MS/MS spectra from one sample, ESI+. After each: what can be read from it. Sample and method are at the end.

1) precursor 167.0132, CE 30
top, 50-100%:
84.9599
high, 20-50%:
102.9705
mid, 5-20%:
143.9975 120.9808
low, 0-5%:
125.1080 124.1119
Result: Reads as inorganic or metal-containing ion. It comes off at 11.1 min.

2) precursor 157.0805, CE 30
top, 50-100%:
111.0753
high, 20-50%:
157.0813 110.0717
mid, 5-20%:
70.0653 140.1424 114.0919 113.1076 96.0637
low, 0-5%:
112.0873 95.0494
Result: The ion is C6H10N3O2+. The selected precursor is its M+1 isotope peak. It comes off at 9.7 min.

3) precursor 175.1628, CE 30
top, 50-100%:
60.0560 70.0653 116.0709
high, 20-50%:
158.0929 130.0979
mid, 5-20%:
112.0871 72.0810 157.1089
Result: Unknown. The spectrum may be mixed. It comes off at 9.6 min.

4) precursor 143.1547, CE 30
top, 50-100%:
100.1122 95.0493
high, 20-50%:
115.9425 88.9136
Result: C8H19N2+; most likely C8H18N2 as [M+H]+. No structure assigned. Some main peaks are unassigned, so the spectrum may be mixed. It comes off at 12.9 min.

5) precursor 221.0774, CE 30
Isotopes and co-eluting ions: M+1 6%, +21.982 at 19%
top, 50-100%:
106.0503 [C3H8NO3+] 88.0396 [C3H6NO2+]
high, 20-50%:
140.0346 [C6H6NO3+ (CH7NO3 lost)] 203.0668 [C7H11N2O5+ (H2O lost)]
mid, 5-20%:
186.0407 [C7H8NO5+ (H2O + NH3 lost)] 161.0563 [C5H9N2O4+ (C2H4O2 lost)] 60.0448 [C2H6NO+] 221.0768 [C7H13N2O6+ precursor] 116.0349 [C4H6NO3+] 143.0453 [C5H7N2O3+ (C2H6O3 lost)]
low, 0-5%:
157.0616 [C6H9N2O3+ (CH2O2 + H2O lost)] 175.0728 185.0554
Result: [M+H]+ of C7H12N2O6; probably Asp-Ser, NC(CC(=O)O)C(=O)NC(CO)C(=O)O or a near isomer. Likely class: Carboxylic acids and derivatives. It comes off at 9.7 min.
Ranked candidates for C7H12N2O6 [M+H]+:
Asp-Ser, NC(CC(=O)O)C(=O)NC(CO)C(=O)O: 79%
none of these: 21%

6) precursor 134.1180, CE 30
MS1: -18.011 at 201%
top, 50-100%:
72.0811 [C4H10N+ (C2H6O2 lost)]
mid, 5-20%:
98.2154 81.9845 85.7000 112.4672 74.0791
Result: C6H16NO2+; most likely C6H15NO2 as [M+H]+. No structure assigned. It comes off at 13.5 min.
Ranked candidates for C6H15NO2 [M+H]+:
2-(2-(Dimethylamino)ethoxy)ethanol, CN(C)CCOCCO: 16%
2-(3-amino-2-methylpropoxy)ethanol, CC(CN)COCCO: 4%
none of these: 80%

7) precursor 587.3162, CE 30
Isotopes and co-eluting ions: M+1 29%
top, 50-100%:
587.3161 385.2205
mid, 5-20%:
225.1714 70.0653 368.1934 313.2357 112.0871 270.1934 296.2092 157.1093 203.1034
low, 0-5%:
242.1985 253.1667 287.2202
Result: Small ions: 112.0871 C5H10N3+, 70.0653 C4H8N+. It comes off at 9.6 min.

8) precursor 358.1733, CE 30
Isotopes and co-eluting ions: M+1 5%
top, 50-100%:
239.1146 [C10H15N4O3+]
high, 20-50%:
110.0716 [C5H8N3+] 340.1626 [C14H22N5O5+ (H2O lost)] 358.1723 [C14H24N5O6+ precursor] 195.0890 [C8H11N4O2+] 167.0935 [C7H11N4O+] 244.1665 [C11H22N3O3+]
mid, 5-20%:
257.1256 [C10H17N4O4+] 70.0653 [C4H8N+] 222.0873 [C10H12N3O3+] 166.0614 [C7H8N3O2+] 122.0713 [C6H8N3+] 341.1812 211.1193 [C9H15N4O2+]
Result: Tentatively CC(O)C(N)C(=O)NC(Cc1cnc[nH]1)C(=O)NC(C(=O)O)C(C)O or a related isomer (C14H23N5O6, [M+H]+). It comes off at 9.8 min.
Ranked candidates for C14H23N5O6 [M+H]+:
CC(O)C(N)C(=O)NC(Cc1cnc[nH]1)C(=O)NC(C(=O)O)C(C)O: 28%
none of these: 72%

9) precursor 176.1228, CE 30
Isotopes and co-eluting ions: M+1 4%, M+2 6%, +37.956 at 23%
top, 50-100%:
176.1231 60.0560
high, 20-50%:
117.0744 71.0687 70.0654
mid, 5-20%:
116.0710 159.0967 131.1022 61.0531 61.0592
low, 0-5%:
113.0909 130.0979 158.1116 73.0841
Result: The ion is C6H15N4O2+. The selected precursor is its M+1 isotope peak. It comes off at 9.7 min.

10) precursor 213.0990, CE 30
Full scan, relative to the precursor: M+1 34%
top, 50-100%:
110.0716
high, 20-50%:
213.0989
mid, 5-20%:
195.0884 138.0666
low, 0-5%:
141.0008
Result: Small ions: 138.0666 C6H8N3O+, 110.0716 C5H8N3+. It comes off at 9.7 min.

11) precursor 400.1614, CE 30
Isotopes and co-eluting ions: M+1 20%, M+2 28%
top, 50-100%:
163.0394 [C9H7O3+]
mid, 5-20%:
131.9868 185.2211
Result: Best ion formula, uncertain: C18H26NO9+. It comes off at 10.1 min.
Ranked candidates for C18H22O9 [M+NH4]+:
Ethyl chlorogenate, CCOC(=O)C1(O)CC(O)C(O)C(OC(=O)C=Cc2ccc(O)c(O)c2)C1: 35%
none of these: 65%

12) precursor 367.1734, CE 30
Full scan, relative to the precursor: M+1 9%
top, 50-100%:
252.1098 [C10H14N5O3+] 235.0833 [C10H11N4O3+]
high, 20-50%:
367.1729 [C15H23N6O5+ precursor] 110.0716 [C5H8N3+]
mid, 5-20%:
350.1464 [C15H20N5O5+ (NH3 lost)] 224.1146 [C9H14N5O2+] 207.0883 [C9H11N4O2+] 270.1206 [C10H16N5O4+ (C5H7NO lost)] 179.0933 [C8H11N4O+] 235.1194 [C11H15N4O2+] 190.0611 [C9H8N3O2+] 217.0721 [C10H9N4O2+] 166.0614 [C7H8N3O2+]
low, 0-5%:
116.0709 [C5H10NO2+]
Result: [M+H]+ of C15H22N6O5; probably NC(=O)CC(N)C(=O)NC(Cc1cnc[nH]1)C(=O)N1CCCC1C(=O)O or a near isomer. Likely class: Carboxylic acids and derivatives. It comes off at 9.7 min.
Ranked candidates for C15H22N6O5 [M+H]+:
NC(=O)CC(N)C(=O)NC(Cc1cnc[nH]1)C(=O)N1CCCC1C(=O)O: 76%
none of these: 24%

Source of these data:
Source: Homo sapiens
Mass spectrometer: Thermo Q Exactive Plus Orbitrap
Sample metadata: time: time point 16; material: jejunum lumen supernatant; method: HILIC, positive mode; factor: Time point 16
Data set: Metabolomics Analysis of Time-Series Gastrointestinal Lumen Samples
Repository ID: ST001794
